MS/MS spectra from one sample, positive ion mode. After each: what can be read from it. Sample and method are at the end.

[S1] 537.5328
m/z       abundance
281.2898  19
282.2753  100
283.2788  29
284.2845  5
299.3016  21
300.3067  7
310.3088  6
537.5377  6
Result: Ion formula probably C34H69N2O2+. This scan alone may not settle the call. Much of the strong signal is not assigned to this ion. It comes off at 12.3 min.

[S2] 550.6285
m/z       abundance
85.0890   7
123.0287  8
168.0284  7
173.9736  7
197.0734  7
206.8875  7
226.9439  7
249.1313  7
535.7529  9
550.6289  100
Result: Ion formula probably C38H80N+. It comes off at 11.7 min.

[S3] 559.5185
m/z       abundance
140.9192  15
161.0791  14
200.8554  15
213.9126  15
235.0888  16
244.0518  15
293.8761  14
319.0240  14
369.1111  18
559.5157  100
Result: Ion formula probably C34H68N2NaO2+. Another ion of the same compound would help confirm this. Much of the strong signal is not assigned to this ion. It comes off at 12.7 min.

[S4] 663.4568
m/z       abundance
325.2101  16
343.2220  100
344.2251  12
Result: Ion formula probably C40H64NaO6+. This scan alone may not settle the call. It comes off at 6.4 min.

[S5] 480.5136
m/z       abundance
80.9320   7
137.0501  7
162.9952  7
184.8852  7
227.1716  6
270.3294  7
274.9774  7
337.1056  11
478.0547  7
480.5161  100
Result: Ion formula probably C32H66NO+. This scan alone may not settle the call. It comes off at 9.8 min.

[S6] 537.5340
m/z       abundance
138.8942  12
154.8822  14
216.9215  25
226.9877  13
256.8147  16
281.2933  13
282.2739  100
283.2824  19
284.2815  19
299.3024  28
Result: Ion formula probably C34H69N2O2+. This scan alone may not settle the call. Much of the strong signal is not assigned to this ion. It comes off at 12.2 min.

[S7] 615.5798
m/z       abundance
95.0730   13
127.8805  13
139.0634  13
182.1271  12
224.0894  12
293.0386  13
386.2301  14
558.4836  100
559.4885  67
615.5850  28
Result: Ion formula probably C38H76N2NaO2+. Another ion of the same compound would help confirm this. Much of the strong signal is not assigned to this ion. It comes off at 10.6 min.

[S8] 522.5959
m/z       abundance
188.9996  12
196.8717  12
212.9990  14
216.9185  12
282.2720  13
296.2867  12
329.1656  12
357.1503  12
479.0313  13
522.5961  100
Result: Ion formula probably C36H76N+. This scan alone may not settle the call. Much of the strong signal is not assigned to this ion. It comes off at 11.6 min.

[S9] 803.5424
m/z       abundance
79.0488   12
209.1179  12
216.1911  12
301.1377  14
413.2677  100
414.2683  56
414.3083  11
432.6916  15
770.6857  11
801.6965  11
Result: Ion formula probably C48H76NaO8+. Much of the strong signal is not assigned to this ion. It comes off at 9.0 min.

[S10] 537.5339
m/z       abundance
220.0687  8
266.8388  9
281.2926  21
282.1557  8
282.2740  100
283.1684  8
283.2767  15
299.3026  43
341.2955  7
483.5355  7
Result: Ion formula probably C34H69N2O2+. Much of the strong signal is not assigned to this ion. It comes off at 12.2 min.

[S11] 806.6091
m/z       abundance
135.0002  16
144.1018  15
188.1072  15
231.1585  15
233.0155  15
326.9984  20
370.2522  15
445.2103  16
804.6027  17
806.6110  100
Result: Ion formula probably C45H85NNaO9+. Another ion of the same compound would help confirm this. It comes off at 11.3 min.

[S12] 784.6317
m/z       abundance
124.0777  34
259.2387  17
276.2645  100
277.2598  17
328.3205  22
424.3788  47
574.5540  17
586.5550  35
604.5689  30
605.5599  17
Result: Ion formula probably C45H86NO9+. This scan alone may not settle the call. It comes off at 11.3 min.

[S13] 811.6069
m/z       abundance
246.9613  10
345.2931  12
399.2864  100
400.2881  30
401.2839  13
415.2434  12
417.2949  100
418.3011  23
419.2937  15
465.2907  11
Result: The ion is C48H84NaO8+. This scan alone may not settle the call. It comes off at 7.5 min.

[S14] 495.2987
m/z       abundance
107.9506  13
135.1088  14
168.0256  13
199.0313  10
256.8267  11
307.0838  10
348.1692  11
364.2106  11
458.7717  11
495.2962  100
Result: Ion formula probably C31H40N2NaO2+. Another ion of the same compound would help confirm this. It comes off at 9.0 min.

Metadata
Species named by the depositors: Porites
Acquired on: maXis
Sample metadata: method: maXis QTOF
Title: Coral Interface Metabolomics
Repository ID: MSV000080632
